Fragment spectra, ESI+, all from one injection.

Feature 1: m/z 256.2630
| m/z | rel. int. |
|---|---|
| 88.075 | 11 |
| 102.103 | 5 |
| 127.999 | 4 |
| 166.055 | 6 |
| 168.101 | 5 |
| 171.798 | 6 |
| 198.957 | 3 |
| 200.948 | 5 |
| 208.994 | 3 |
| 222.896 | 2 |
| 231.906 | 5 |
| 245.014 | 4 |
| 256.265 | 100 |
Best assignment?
No formula scored well. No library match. RT = 9.9 min

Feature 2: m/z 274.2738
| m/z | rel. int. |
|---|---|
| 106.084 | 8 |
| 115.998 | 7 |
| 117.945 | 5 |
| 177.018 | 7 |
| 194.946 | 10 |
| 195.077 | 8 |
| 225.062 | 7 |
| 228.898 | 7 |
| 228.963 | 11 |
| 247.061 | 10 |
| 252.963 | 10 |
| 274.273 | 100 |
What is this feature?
Ion formula probably C16H36NO2+. RT = 6.4 min

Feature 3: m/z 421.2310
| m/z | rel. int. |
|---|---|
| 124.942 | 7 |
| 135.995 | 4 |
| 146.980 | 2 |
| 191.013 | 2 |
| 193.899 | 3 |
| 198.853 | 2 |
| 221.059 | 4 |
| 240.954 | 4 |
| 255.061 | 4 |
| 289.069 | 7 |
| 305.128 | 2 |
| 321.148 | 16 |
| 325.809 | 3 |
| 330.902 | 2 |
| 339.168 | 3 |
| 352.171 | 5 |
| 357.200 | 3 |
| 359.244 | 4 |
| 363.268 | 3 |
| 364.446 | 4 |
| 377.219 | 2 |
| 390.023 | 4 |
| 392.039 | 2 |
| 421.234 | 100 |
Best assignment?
Composition C18H39NaO7P+; not identified further. Another ion of the same compound would help confirm this. RT = 8.6 min

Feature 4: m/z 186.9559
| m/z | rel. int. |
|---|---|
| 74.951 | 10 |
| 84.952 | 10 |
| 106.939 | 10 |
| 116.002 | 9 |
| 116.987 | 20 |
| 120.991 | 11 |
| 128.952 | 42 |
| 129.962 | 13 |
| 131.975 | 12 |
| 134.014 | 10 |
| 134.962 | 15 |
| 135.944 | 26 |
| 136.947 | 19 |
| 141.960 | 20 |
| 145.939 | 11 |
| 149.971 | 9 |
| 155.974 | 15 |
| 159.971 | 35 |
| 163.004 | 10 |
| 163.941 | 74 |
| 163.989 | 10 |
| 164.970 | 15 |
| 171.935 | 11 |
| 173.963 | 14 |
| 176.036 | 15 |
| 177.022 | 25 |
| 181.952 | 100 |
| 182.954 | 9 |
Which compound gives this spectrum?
Reads as inorganic or metal-containing ion. A better scan would help confirm this. Estimated probability 0.78. RT = 13.5 min

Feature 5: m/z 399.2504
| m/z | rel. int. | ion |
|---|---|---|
| 101.098 | 20 |  |
| 111.078 | 10 |  |
| 134.013 | 10 |  |
| 143.009 | 8 | C2H8O5P+ |
| 146.866 | 8 |  |
| 163.010 | 10 |  |
| 177.054 | 10 |  |
| 199.073 | 61 | C6H16O5P+ |
| 226.931 | 10 |  |
| 241.934 | 6 |  |
| 278.886 | 9 |  |
| 282.962 | 8 |  |
| 299.161 | 100 | C12H28O6P+ (loss of C6H12O) |
| 300.168 | 17 |  |
| 311.237 | 5 |  |
| 311.895 | 9 |  |
| 318.941 | 8 |  |
| 325.089 | 15 |  |
| 352.965 | 9 |  |
| 355.229 | 9 |  |
| 371.909 | 9 |  |
| 377.057 | 8 |  |
| 379.203 | 7 |  |
| 379.313 | 26 |  |
| 380.321 | 8 |  |
| 397.316 | 7 |  |
| 399.246 | 27 | C18H40O7P+ (precursor) |
Annotation?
Tentatively Tri(butoxyethyl)phosphate, CCCCOCCOP(=O)(OCCOCCCC)OCCOCCCC or a related isomer (C18H39O7P, [M+H]+). Likely class: Organic phosphoric acids and derivatives. Estimated probability 0.69. RT = 8.6 min.
Candidates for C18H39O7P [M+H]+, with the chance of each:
- 0.63 Tri(butoxyethyl)phosphate, CCCCOCCOP(=O)(OCCOCCCC)OCCOCCCC
- 0.07 tris[1-(2-methylpropoxy)ethyl] phosphate, CC(C)COC(C)OP(=O)(OC(C)OCC(C)C)OC(C)OCC(C)C
- 0.30 none of these

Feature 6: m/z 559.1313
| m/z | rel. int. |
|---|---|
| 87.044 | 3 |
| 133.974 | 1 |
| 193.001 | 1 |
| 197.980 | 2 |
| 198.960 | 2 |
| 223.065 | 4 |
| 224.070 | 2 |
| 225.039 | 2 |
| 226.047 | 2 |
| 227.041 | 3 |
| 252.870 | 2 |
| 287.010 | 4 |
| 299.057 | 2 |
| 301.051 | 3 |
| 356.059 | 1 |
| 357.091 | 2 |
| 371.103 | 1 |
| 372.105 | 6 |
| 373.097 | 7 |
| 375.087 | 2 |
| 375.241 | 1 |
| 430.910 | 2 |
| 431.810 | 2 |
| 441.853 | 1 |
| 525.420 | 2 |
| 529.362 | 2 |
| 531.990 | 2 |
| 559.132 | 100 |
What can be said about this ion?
No formula scored well. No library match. RT = 10.9 min

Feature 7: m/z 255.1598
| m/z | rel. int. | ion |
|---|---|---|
| 95.086 | 15 | C7H11+ (loss of C7H12O4) |
| 109.101 | 11 | C8H13+ (loss of C6H10O4) |
| 123.012 | 10 |  |
| 125.095 | 10 | C8H13O+ (loss of C6H10O3) |
| 127.115 | 8 |  |
| 137.957 | 9 |  |
| 146.006 | 8 |  |
| 150.133 | 6 |  |
| 151.142 | 23 |  |
| 167.142 | 8 | C11H19O+ (loss of C3H4O3) |
| 172.997 | 6 |  |
| 173.983 | 15 |  |
| 174.990 | 10 |  |
| 181.004 | 6 |  |
| 190.031 | 9 |  |
| 191.141 | 8 | C13H19O+ (loss of CH2O2 + H2O) |
| 193.156 | 12 |  |
| 195.136 | 100 | C12H19O2+ (loss of C2H4O2) |
| 196.140 | 15 |  |
| 213.881 | 7 |  |
| 213.919 | 8 |  |
| 215.021 | 7 |  |
| 231.932 | 6 |  |
| 233.066 | 8 |  |
| 237.151 | 9 |  |
| 237.179 | 8 |  |
| 245.147 | 11 |  |
| 250.933 | 13 |  |
Identity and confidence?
Ion formula probably C14H23O4+. Estimated probability 0.57. RT = 6.2 min

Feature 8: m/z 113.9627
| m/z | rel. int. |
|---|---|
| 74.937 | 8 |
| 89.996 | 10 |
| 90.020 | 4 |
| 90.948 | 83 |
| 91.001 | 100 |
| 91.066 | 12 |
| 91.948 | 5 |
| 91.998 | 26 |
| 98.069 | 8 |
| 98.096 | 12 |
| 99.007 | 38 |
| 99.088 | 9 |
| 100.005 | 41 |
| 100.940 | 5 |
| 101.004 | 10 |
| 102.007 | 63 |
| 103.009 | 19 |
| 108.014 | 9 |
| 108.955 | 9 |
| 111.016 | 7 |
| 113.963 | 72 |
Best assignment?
Reads as inorganic or metal-containing ion. A better scan would help confirm this. Estimated probability 0.78. RT = 13.4 min

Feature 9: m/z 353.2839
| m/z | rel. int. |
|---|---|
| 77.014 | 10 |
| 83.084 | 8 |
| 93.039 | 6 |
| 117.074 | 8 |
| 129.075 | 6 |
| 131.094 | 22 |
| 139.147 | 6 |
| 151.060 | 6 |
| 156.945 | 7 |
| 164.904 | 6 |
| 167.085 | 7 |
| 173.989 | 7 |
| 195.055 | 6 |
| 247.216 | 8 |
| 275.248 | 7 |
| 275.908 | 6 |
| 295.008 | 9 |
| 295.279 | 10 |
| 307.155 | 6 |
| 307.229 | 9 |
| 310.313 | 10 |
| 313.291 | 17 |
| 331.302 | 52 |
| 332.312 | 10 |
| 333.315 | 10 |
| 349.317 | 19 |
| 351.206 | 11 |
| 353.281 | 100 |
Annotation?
No formula scored well. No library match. RT = 11.6 min

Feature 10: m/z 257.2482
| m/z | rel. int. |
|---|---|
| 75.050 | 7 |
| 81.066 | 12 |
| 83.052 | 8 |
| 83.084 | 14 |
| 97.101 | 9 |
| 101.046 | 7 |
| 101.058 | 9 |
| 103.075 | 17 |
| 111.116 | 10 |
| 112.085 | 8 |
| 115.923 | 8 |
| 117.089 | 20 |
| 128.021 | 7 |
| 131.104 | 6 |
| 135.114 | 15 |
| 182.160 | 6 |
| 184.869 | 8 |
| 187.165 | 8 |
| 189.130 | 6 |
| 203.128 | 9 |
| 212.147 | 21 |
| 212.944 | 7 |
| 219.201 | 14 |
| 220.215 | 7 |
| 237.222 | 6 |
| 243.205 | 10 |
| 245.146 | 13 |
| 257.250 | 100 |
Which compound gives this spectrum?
No formula scored well. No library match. RT = 10.7 min

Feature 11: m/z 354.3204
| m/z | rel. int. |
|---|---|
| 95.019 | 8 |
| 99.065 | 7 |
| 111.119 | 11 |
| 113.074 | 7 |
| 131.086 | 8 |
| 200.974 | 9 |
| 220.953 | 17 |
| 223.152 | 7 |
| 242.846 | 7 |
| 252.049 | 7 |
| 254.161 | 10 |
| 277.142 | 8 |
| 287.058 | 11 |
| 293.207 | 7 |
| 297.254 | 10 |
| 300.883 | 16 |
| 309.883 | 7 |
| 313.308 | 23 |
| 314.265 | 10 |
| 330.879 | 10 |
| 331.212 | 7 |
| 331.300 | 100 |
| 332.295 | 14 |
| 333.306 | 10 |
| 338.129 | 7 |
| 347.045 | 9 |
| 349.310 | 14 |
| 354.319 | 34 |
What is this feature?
No formula scored well. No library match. RT = 10.4 min

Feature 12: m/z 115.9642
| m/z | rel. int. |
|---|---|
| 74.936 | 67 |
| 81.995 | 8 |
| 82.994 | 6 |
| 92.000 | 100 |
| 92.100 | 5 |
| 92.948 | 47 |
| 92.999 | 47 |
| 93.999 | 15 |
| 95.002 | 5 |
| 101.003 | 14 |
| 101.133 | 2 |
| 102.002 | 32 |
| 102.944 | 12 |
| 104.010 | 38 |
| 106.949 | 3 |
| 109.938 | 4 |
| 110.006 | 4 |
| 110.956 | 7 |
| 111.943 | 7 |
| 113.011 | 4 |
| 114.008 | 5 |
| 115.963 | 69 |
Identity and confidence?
Reads as inorganic or metal-containing ion. A better scan would help confirm this. Estimated probability 0.78. RT = 13.3 min

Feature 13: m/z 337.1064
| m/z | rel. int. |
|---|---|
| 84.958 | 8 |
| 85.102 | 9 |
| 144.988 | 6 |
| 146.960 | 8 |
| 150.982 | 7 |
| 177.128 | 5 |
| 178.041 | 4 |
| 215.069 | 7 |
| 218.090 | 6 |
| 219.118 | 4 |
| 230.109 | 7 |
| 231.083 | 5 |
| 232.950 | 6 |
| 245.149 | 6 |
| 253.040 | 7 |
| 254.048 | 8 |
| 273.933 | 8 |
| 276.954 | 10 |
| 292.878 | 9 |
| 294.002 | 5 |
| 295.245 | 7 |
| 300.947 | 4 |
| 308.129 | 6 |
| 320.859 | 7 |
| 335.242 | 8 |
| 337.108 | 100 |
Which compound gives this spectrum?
Ion formula probably C20H17O5+. Another ion of the same compound would help confirm this. RT = 6.7 min

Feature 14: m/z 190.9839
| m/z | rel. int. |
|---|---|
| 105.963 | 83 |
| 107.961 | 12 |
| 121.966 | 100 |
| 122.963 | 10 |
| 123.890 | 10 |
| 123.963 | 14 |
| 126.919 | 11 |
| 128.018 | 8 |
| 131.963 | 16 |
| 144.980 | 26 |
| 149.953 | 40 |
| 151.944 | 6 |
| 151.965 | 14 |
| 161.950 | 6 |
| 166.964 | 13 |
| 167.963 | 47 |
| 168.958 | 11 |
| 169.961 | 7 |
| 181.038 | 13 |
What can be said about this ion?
Reads as inorganic or metal-containing ion. Estimated probability 0.80. RT = 13.3 min

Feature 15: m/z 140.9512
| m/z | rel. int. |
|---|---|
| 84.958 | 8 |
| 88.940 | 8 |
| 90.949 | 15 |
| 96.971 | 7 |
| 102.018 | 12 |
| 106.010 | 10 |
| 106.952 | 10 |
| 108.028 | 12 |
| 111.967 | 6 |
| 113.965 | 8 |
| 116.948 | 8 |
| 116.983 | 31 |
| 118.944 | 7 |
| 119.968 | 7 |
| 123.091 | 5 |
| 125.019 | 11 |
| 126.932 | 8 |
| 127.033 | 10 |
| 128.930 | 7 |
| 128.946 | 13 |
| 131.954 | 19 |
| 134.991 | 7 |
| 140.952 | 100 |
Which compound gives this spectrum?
No formula scored well. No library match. RT = 13.5 min

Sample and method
Acquired on: maXis 4G
Study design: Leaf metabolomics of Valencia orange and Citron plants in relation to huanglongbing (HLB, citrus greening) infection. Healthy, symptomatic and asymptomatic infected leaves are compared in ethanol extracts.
Run details: run type: blank
Data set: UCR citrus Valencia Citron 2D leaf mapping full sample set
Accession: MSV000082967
